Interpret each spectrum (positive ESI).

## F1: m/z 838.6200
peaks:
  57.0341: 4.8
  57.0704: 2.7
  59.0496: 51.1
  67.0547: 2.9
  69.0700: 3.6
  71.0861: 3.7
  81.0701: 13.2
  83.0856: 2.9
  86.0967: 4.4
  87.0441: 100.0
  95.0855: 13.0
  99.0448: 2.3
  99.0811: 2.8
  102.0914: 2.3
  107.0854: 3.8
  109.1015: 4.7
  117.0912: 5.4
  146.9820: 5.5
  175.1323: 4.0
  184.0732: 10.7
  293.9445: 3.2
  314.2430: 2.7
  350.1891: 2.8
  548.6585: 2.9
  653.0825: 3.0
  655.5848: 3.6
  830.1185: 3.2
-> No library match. No formula scored well. Small ions: 117.0912 C6H13O2+, 95.0855 C7H11+, 87.0441 C4H7O2+, 81.0701 C6H9+, 59.0496 C3H7O+. Eluted at 448 s.

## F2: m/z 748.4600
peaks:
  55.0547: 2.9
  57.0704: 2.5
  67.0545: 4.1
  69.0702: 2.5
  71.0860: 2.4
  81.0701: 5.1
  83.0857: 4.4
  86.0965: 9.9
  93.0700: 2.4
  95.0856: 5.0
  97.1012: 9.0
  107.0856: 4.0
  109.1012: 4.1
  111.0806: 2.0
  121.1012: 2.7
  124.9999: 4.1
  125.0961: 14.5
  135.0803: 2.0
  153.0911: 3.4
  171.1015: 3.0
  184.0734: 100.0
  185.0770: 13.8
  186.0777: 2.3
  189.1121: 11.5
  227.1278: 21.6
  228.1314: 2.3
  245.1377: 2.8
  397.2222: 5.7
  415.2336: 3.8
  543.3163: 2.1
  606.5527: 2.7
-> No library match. No formula scored well. Small ions: 97.1012 C7H13+, 95.0856 C7H11+, 86.0965 C5H12N+, 81.0701 C6H9+. Eluted at 315 s.

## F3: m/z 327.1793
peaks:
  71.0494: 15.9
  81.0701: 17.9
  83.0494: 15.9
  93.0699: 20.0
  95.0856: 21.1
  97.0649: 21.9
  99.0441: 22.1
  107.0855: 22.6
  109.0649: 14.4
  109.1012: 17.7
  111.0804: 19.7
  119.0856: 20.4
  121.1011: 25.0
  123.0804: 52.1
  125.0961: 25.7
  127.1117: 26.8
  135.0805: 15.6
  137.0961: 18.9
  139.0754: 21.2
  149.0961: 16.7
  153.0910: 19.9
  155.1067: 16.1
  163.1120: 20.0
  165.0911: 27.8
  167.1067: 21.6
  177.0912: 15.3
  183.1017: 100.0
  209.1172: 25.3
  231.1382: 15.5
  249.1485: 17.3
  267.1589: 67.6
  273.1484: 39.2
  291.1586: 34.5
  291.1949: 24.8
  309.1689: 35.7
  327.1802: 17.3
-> C17H27O6+; most likely C17H26O6 as [M+H]+. No structure assigned. Eluted at 204 s.
Assigned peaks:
71.0494: C4H7O+
81.0701: C6H9+
83.0494: C5H7O+
93.0699: C7H9+
95.0856: C7H11+
97.0649: C6H9O+
99.0441: C5H7O2+
107.0855: C8H11+
109.0649: C7H9O+
109.1012: C8H13+
111.0804: C7H11O+
119.0856: C9H11+
127.1117: C8H15O+
137.0961: C9H13O+ (loss of C8H14O5)
139.0754: C8H11O2+ (loss of C9H16O4)
149.0961: C10H13O+ (loss of C7H14O5)
153.0910: C9H13O2+ (loss of C8H14O4)
155.1067: C9H15O2+ (loss of C8H12O4)
163.1120: C11H15O+ (loss of C6H12O5)
165.0911: C10H13O2+ (loss of C7H14O4)
167.1067: C10H15O2+ (loss of C7H12O4)
177.0912: C11H13O2+ (loss of C6H14O4)
183.1017: C10H15O3+ (loss of C7H12O3)
209.1172: C12H17O3+ (loss of C5H10O3)
231.1382: C15H19O2+ (loss of C2H8O4)
249.1485: C15H21O3+ (loss of C2H6O3)
267.1589: C15H23O4+ (loss of C2H4O2)
273.1484: C17H21O3+ (loss of 3 H2O)
291.1586: C17H23O4+ (loss of 2 H2O)
309.1689: C17H25O5+ (loss of H2O)
327.1802: C17H27O6+ (precursor)

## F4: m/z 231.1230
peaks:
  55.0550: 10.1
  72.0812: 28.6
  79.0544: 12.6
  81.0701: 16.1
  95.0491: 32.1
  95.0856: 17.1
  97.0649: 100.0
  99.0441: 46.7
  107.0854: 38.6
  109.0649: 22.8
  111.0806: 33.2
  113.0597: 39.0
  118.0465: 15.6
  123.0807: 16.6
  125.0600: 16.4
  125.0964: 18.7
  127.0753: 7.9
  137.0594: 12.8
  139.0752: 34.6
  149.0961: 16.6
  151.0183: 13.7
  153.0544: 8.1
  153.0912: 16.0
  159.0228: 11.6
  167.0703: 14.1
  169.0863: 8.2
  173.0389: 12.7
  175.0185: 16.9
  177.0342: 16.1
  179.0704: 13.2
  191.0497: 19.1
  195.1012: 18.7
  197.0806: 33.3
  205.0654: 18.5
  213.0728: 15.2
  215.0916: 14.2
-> Ion formula probably C11H19O5+. Eluted at 57 s.
Assigned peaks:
55.0550: C4H7+ (loss of C7H12O5)
79.0544: C6H7+ (loss of C5H12O5)
81.0701: C6H9+ (loss of C5H10O5)
95.0491: C6H7O+ (loss of C5H12O4)
95.0856: C7H11+ (loss of C4H8O5)
97.0649: C6H9O+ (loss of C5H10O4)
99.0441: C5H7O2+ (loss of C6H12O3)
107.0854: C8H11+ (loss of C3H8O5)
109.0649: C7H9O+ (loss of C4H10O4)
111.0806: C7H11O+ (loss of C4H8O4)
113.0597: C6H9O2+ (loss of C5H10O3)
125.0600: C7H9O2+ (loss of C4H10O3)
127.0753: C7H11O2+ (loss of C4H8O3)
137.0594: C8H9O2+ (loss of C3H10O3)
139.0752: C8H11O2+ (loss of C3H8O3)
149.0961: C10H13O+ (loss of CH6O4)
153.0544: C8H9O3+ (loss of C3H10O2)
153.0912: C9H13O2+ (loss of C2H6O3)
167.0703: C9H11O3+ (loss of C2H8O2)
169.0863: C9H13O3+ (loss of C2H6O2)
179.0704: C10H11O3+ (loss of CH8O2)
195.1012: C11H15O3+ (loss of 2 H2O)
197.0806: C10H13O4+ (loss of CH6O)
215.0916: C10H15O5+ (loss of CH4)

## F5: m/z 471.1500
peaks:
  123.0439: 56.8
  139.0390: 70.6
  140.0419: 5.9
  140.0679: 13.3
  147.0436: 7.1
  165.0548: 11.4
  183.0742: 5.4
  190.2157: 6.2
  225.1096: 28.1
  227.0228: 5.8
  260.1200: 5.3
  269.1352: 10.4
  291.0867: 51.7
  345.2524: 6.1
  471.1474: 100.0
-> Ion formula probably C19H28NaO12+. Eluted at 87 s.
Assigned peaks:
123.0439: C7H7O2+
139.0390: C7H7O3+
147.0436: C9H7O2+
165.0548: C9H9O3+
225.1096: C10H18NaO4+
269.1352: C12H22NaO5+
471.1474: C19H28NaO12+ (precursor)

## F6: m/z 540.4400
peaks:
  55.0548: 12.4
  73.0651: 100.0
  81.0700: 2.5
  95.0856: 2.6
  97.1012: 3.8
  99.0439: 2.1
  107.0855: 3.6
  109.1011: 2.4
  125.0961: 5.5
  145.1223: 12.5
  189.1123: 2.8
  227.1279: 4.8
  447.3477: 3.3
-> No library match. Candidate ion formulas, none certain: C35H58NO3+ (87% of fragment height). Under C35H58NO3+: peaks explained: 145.1223 C8H17O2+, 73.0651 C4H9O+, 55.0548 C4H7+. Eluted at 269 s.

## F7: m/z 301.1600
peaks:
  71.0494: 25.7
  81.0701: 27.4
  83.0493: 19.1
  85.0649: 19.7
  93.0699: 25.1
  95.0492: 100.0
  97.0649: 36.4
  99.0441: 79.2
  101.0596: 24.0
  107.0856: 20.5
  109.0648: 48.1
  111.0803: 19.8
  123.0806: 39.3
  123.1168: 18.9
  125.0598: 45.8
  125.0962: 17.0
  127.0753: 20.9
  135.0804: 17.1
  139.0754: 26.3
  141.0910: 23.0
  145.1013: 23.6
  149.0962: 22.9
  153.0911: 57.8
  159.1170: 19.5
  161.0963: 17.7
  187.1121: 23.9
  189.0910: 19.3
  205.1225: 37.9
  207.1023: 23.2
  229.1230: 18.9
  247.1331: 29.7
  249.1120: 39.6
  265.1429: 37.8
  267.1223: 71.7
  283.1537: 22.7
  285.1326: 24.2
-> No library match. No formula scored well. Small ions: 107.0856 C8H11+, 93.0699 C7H9+, 81.0701 C6H9+, 71.0494 C4H7O+. Eluted at 128 s.

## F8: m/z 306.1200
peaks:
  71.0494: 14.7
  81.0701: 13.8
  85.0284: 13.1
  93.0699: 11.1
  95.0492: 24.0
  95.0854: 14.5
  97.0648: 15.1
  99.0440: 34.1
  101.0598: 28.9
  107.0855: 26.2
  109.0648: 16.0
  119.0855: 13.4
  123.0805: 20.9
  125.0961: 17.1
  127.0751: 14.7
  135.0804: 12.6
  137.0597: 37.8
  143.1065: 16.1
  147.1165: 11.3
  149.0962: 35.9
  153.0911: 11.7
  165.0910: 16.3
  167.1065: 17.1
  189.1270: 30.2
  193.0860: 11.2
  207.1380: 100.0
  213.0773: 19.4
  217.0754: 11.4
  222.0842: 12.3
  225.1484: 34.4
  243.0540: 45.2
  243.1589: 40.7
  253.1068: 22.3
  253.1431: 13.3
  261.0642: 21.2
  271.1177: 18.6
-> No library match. No formula scored well. Small ions: 147.1165 C11H15+, 119.0855 C9H11+, 107.0855 C8H11+, 95.0854 C7H11+, 93.0699 C7H9+, 85.0284 C4H5O2+, 81.0701 C6H9+, 71.0494 C4H7O+. Eluted at 115 s.

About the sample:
Species: Homo sapiens
MS platform: Q Exactive
This injection: method: C18 positive ESI, Q Exactive; material: vagina; extract: ethanol-water (9:1); clinical group: healthy
Dataset: Amerindians UrbanizationGradient
